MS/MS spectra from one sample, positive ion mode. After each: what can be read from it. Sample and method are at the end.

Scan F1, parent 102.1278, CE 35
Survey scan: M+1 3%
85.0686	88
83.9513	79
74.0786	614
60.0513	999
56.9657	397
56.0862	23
Tentative composition C6H16N+. Some main peaks are unassigned, so the spectrum may be mixed. Retention 110 s.

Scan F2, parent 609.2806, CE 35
592.2563	34
591.2026	20
578.2589	85
577.3174	223
449.3490	208
448.2015	999
437.2261	20
436.2194	111
434.2347	22
413.3168	18
398.2731	233
397.2347	985
396.2657	59
395.2512	211
380.1907	28
369.2617	29
368.1934	113 (C15H30NO9+)
366.2720	47
365.2792	142
363.2053	25
348.3170	23
336.2416	19
236.1496	112 (C10H22NO5+)
224.1456	30
196.1704	20
195.0778	161 (C9H11N2O3+)
192.1124	21
174.1950	28
[M+H]+ of C33H40N2O9; best candidate, uncertain: Reserpine, COC(=O)C1C2CC3c4[nH]c5cc(OC)ccc5c4CCN3CC2CC(OC(=O)c2cc(OC)c(OC)c(OC)c2)C1OC. This scan alone may not settle the call. Confidence 0.52. Retention 108 s.
Ranked candidates for C33H40N2O9 [M+H]+: Reserpine, COC(=O)C1C2CC3c4[nH]c5cc(OC)ccc5c4CCN3CC2CC(OC(=O)c2cc(OC)c(OC)c(OC)c2)C1OC 0.52; Methoserpidine, COC(=O)C1C2CC3c4[nH]c5ccc(OC)cc5c4CCN3CC2CC(OC(=O)c2cc(OC)c(OC)c(OC)c2)C1OC 0.17; COC(=O)C1=C(OC)C(OC(=O)c2cc(OC)c(OC)c(OC)c2)CC2CN3CCC4c5ccc(OC)cc5NC4C3CC12 0.03; not listed 0.28

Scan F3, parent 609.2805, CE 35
592.2722	32
591.3260	31
578.2481	79
577.3187	213
576.6808	27
560.2631	17
449.3208	197
448.1844	971
437.2901	21
436.2442	133
434.2563	37
413.2964	26
404.2823	22
398.3066	238
397.1686	999
395.2536	158 (C21H35N2O5+)
369.2445	25
368.2355	104 (C27H30N+)
366.2581	44
365.1534	144 (C14H25N2O9+)
363.2683	22
348.3091	22
336.2404	28
236.1084	102 (C16H14NO+)
224.2187	31
195.1735	173 (C13H23O+)
192.1291	24
174.1469	25
[M+H]+ of C33H40N2O9; best candidate, uncertain: Reserpine, COC(=O)C1C2CC3c4[nH]c5cc(OC)ccc5c4CCN3CC2CC(OC(=O)c2cc(OC)c(OC)c(OC)c2)C1OC. This scan alone may not settle the call. Confidence 0.51. Retention 106 s.
Ranked candidates for C33H40N2O9 [M+H]+: Reserpine, COC(=O)C1C2CC3c4[nH]c5cc(OC)ccc5c4CCN3CC2CC(OC(=O)c2cc(OC)c(OC)c(OC)c2)C1OC 0.51; Methoserpidine, COC(=O)C1C2CC3c4[nH]c5ccc(OC)cc5c4CCN3CC2CC(OC(=O)c2cc(OC)c(OC)c(OC)c2)C1OC 0.17; COC(=O)C1=C(OC)C(OC(=O)c2cc(OC)c(OC)c(OC)c2)CC2CN3CCC4c5ccc(OC)cc5NC4C3CC12 0.03; not listed 0.29

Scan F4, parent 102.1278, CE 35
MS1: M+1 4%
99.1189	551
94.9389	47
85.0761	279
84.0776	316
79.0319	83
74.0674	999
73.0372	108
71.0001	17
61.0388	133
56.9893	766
Tentative composition C6H16N+. This scan alone may not settle the call. Some main peaks are unassigned, so the spectrum may be mixed. Retention 101 s.

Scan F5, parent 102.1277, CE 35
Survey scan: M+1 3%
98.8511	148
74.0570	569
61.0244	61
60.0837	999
Tentative composition C6H16N+. This scan alone may not settle the call. Some main peaks are unassigned, so the spectrum may be mixed. Retention 98 s.

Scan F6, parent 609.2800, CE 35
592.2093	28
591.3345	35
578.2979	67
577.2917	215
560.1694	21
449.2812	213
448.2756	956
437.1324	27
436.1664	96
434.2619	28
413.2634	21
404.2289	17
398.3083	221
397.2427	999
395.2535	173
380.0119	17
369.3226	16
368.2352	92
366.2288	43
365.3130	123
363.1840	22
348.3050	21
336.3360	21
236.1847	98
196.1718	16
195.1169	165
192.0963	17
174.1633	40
Composition C33H41N2O9+; not identified further. This scan alone may not settle the call. Retention 99 s.

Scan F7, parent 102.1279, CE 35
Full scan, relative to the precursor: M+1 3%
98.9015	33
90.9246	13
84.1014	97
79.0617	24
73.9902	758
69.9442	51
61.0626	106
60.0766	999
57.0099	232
Tentative composition C6H16N+. Some main peaks are unassigned, so the spectrum may be mixed. Retention 96 s.

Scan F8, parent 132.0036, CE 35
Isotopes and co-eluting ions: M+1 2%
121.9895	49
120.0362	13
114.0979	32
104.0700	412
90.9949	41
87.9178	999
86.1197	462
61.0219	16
Likely inorganic or metal-containing ion. This scan alone may not settle the call. Confidence 0.78. Retention 103 s.

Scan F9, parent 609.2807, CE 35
592.2112	33
591.3280	19
578.3089	67
577.2552	228 (C32H37N2O8+ (loss of CH4O))
560.3818	15
449.2674	191
448.2327	891 (C24H34NO7+)
437.2814	34
436.1092	123
434.2198	21
413.2928	24
404.2179	18
398.3350	206
397.1705	999
395.2878	159
380.3566	24
369.2203	22
368.2246	103
366.3077	25
365.2941	130 (C25H37N2+)
348.2026	26
337.2283	12
336.2491	23
236.2242	90
224.1835	23
196.2463	12
195.1130	163 (C10H15N2O2+)
192.1381	22
[M+H]+ of C33H40N2O9; best candidate, uncertain: Reserpine, COC(=O)C1C2CC3c4[nH]c5cc(OC)ccc5c4CCN3CC2CC(OC(=O)c2cc(OC)c(OC)c(OC)c2)C1OC. This scan alone may not settle the call. Confidence 0.52. Retention 101 s.
Ranked candidates for C33H40N2O9 [M+H]+: Reserpine, COC(=O)C1C2CC3c4[nH]c5cc(OC)ccc5c4CCN3CC2CC(OC(=O)c2cc(OC)c(OC)c(OC)c2)C1OC 0.52; Methoserpidine, COC(=O)C1C2CC3c4[nH]c5ccc(OC)cc5c4CCN3CC2CC(OC(=O)c2cc(OC)c(OC)c(OC)c2)C1OC 0.18; COC(=O)C1=C(OC)C(OC(=O)c2cc(OC)c(OC)c(OC)c2)CC2CN3CCC4c5ccc(OC)cc5NC4C3CC12 0.03; not listed 0.27

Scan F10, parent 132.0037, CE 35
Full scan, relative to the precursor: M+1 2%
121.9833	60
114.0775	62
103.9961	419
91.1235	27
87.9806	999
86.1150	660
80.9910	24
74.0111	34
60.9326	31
Likely inorganic or metal-containing ion. This scan alone may not settle the call. Confidence 0.78. Retention 105 s.

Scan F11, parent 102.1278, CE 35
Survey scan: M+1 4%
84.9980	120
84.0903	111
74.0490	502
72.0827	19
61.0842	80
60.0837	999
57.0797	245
Tentative composition C6H16N+. This scan alone may not settle the call. Some main peaks are unassigned, so the spectrum may be mixed. Retention 107 s.

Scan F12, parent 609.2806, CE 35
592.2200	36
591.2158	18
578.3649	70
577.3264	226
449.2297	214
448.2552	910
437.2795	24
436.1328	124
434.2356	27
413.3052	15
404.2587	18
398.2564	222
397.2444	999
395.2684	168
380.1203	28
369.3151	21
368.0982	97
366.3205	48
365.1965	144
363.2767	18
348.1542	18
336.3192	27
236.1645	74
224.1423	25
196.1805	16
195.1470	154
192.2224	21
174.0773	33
Tentative composition C33H41N2O9+. This scan alone may not settle the call. Retention 104 s.

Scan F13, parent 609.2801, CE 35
592.3380	30
591.3348	23
578.4073	72
577.3329	246
449.3471	208
448.2288	882
437.2862	25
436.1618	123 (C21H26NO9+)
434.3352	24
413.3256	17
398.2726	217
397.2288	999 (C27H29N2O+)
395.2709	142
380.3116	21
369.3362	19
368.1909	110 (C15H30NO9+)
366.2629	49
365.3267	130
364.7130	23
348.2933	18
337.2244	19
336.2338	21
236.1489	75 (C10H22NO5+)
224.1857	26
196.1898	24
195.1118	176 (C10H15N2O2+)
192.1882	25
174.0527	27
[M+H]+ of C33H40N2O9; best candidate, uncertain: Reserpine, COC(=O)C1C2CC3c4[nH]c5cc(OC)ccc5c4CCN3CC2CC(OC(=O)c2cc(OC)c(OC)c(OC)c2)C1OC. This scan alone may not settle the call. Confidence 0.50. Retention 103 s.
Ranked candidates for C33H40N2O9 [M+H]+: Reserpine, COC(=O)C1C2CC3c4[nH]c5cc(OC)ccc5c4CCN3CC2CC(OC(=O)c2cc(OC)c(OC)c(OC)c2)C1OC 0.50; Methoserpidine, COC(=O)C1C2CC3c4[nH]c5ccc(OC)cc5c4CCN3CC2CC(OC(=O)c2cc(OC)c(OC)c(OC)c2)C1OC 0.16; COC(=O)C1=C(OC)C(OC(=O)c2cc(OC)c(OC)c(OC)c2)CC2CN3CCC4c5ccc(OC)cc5NC4C3CC12 0.03; not listed 0.31

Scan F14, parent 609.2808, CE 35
592.2358	23
591.4621	26
578.4152	53
577.3198	200
560.3607	20
449.2439	206
448.2280	972 (C31H30NO2+)
437.2355	17
436.1823	100
434.3522	28
413.1999	24
404.2250	17
398.3001	207
397.2228	999 (C21H33O7+)
395.2221	158 (C25H31O4+)
380.4240	23
369.2429	27
368.2152	117
366.2475	53
365.1950	127
363.1671	18
348.2014	20
336.2147	31
236.2378	94 (C16H30N+)
224.1913	23
195.1474	180 (C11H19N2O+)
192.2176	26
174.1131	29
Tentative composition C33H41N2O9+. This scan alone may not settle the call. Confidence 0.82. Retention 96 s.
Ranked candidates for C33H40N2O9 [M+H]+: Reserpine, COC(=O)C1C2CC3c4[nH]c5cc(OC)ccc5c4CCN3CC2CC(OC(=O)c2cc(OC)c(OC)c(OC)c2)C1OC 0.23; Methoserpidine, COC(=O)C1C2CC3c4[nH]c5ccc(OC)cc5c4CCN3CC2CC(OC(=O)c2cc(OC)c(OC)c(OC)c2)C1OC 0.16; COC(=O)C1C2CC3c4[nH]c5cc(CO)ccc5c4CCN3CC2CC(OC(=O)c2cc(OC)c(OC)c(OC)c2)C1OC 0.04; COC(=O)C1C2CC3C4N=c5cc(OC)ccc5=C4CCN3CC2CC(OC(=O)c2cc(OC)c(OC)c(OC)c2)C1OC 0.03; not listed 0.54

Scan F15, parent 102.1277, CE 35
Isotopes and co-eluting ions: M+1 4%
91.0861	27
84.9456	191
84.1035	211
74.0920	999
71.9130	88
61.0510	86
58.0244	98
Tentative composition C6H16N+. Some main peaks are unassigned, so the spectrum may be mixed. Retention 100 s.

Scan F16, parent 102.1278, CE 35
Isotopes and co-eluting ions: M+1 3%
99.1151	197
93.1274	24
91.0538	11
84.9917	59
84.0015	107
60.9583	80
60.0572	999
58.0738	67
Tentative composition C6H16N+. Some main peaks are unassigned, so the spectrum may be mixed. Retention 108 s.

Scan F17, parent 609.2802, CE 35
593.3239	13
592.2662	20
591.3447	30
578.3506	70
577.2663	218
449.2414	175 (C27H33N2O4+)
448.2054	867
437.2424	16
436.2143	112 (C26H30NO5+)
435.5341	18
434.1650	34
413.2401	19
404.3314	25
398.3190	221
397.1733	999
395.2874	141
368.1432	117
366.2774	37
365.1840	137
348.1678	30
337.2084	14
336.2574	21
236.1617	86
224.2350	24
196.1306	15
195.0696	190
192.0897	30
174.2091	23
Likely Reserpine, COC(=O)C1C2CC3c4[nH]c5cc(OC)ccc5c4CCN3CC2CC(OC(=O)c2cc(OC)c(OC)c(OC)c2)C1OC or a close isomer (C33H40N2O9, [M+H]+). This scan alone may not settle the call. Confidence 0.80. Retention 110 s.
Ranked candidates for C33H40N2O9 [M+H]+: Reserpine, COC(=O)C1C2CC3c4[nH]c5cc(OC)ccc5c4CCN3CC2CC(OC(=O)c2cc(OC)c(OC)c(OC)c2)C1OC 0.40; Methoserpidine, COC(=O)C1C2CC3c4[nH]c5ccc(OC)cc5c4CCN3CC2CC(OC(=O)c2cc(OC)c(OC)c(OC)c2)C1OC 0.17; not listed 0.43

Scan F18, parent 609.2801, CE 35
593.1920	16
592.2553	42 (C33H38NO9+ (loss of NH3))
591.2834	22
578.3571	82
577.2776	244
560.2031	23
449.3049	226 (C30H41O3+)
448.2024	929
437.2607	28
436.2018	120
434.1269	36
413.3029	20
398.2051	212
397.2053	999
395.2353	167
380.1713	18
369.2758	20
368.1297	106
366.3184	40
365.1833	140
363.2869	23
348.2734	21
337.2560	21
336.1526	18
236.2154	91
224.2147	25
195.0494	189 (C6H11O7+)
174.0988	32
[M+H]+ of C33H40N2O9; best candidate, uncertain: Reserpine, COC(=O)C1C2CC3c4[nH]c5cc(OC)ccc5c4CCN3CC2CC(OC(=O)c2cc(OC)c(OC)c(OC)c2)C1OC. Confidence 0.56. Retention 97 s.
Ranked candidates for C33H40N2O9 [M+H]+: Reserpine, COC(=O)C1C2CC3c4[nH]c5cc(OC)ccc5c4CCN3CC2CC(OC(=O)c2cc(OC)c(OC)c(OC)c2)C1OC 0.56; Methoserpidine, COC(=O)C1C2CC3c4[nH]c5ccc(OC)cc5c4CCN3CC2CC(OC(=O)c2cc(OC)c(OC)c(OC)c2)C1OC 0.21; COC(=O)C1C2CC3c4[nH]c5cc(CO)ccc5c4CCN3CC2CC(OC(=O)c2cc(OC)c(OC)c(OC)c2)C1OC 0.04; not listed 0.19

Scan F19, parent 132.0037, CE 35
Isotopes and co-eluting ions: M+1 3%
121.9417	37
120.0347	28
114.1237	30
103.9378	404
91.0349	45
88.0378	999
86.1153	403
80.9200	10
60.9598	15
Likely inorganic or metal-containing ion. This scan alone may not settle the call. Confidence 0.78. Retention 94 s.

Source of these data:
Source given for the study: Cucurbita maxima
MS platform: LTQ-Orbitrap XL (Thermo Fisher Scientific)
Sample: treatment: raw; tissue: fruit; isolate: KDRI2022_SE67_CM0001; organism: Cucurbita maxima
Dataset: LC-MS analysis of boiled squash
